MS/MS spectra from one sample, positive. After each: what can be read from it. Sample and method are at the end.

MsmsSpectrum(title="S1", precursor_mz=430.3170, mzs=np.array([83.0843,84.0444,98.9852,102.0552,107.0865,109.1011,111.0819,130.0501,135.1165,148.0609]), intensities=np.array([7,30,21,30,9,8,7,90,14,100]), ion=["","C4H6NO+","","C4H8NO2+","C8H11+","C8H13+","","C5H8NO3+","C10H15+","C5H10NO4+"])
-> Tentatively 2-(12-hydroxyoctadecanoylamino)pentanedioic acid, CCCCCCC(O)CCCCCCCCCCC(=O)NC(CCC(=O)O)C(=O)O or a related isomer (C23H43NO6, [M+H]+). Confidence 0.53. RT 6.2 min.
Structure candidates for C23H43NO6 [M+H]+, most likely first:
- 2-(12-hydroxyoctadecanoylamino)pentanedioic acid, CCCCCCC(O)CCCCCCCCCCC(=O)NC(CCC(=O)O)C(=O)O, p=33%
- 3-hydroxyoctadecanoyl glutamic acid, CCCCCCCCCCCCCCCC(O)CC(=O)NC(CCC(=O)O)C(=O)O (in silico), p=6%
- none of these, p=61%

MsmsSpectrum(title="S2", precursor_mz=383.1826, mzs=np.array([95.0850,109.1015,119.0826,121.1003,147.1181,181.1229,237.1120,255.2116,381.2630,383.1830]), intensities=np.array([5,5,7,7,9,6,6,5,15,100]), ion=["C7H11+","C8H13+","","","","C11H17O2+","C13H17O4+","C19H27+","","C21H28NaO5+ (precursor)"])
-> Tentative composition C21H28NaO5+. Confidence 0.62. RT 6.1 min.

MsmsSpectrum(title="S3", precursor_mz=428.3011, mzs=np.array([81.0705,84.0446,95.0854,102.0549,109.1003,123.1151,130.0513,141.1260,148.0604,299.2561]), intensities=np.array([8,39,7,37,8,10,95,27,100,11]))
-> Fragments with one fitting formula: 102.0549 C4H8NO2+, 95.0854 C7H11+, 84.0446 C4H6NO+, 81.0705 C6H9+. Formula: undetermined. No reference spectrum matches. RT 6.4 min.

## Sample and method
Organism or sample type: Rhinoceros unicornis
Acquired on: maXis
Study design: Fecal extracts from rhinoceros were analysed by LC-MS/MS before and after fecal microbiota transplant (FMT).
Sample metadata: method: maXis C18 UHPLC positive; material: feces; extract: methanol
Project: SD Zoo - Rhino FMT - Maxis
Tags: Rhino, fecal
Repository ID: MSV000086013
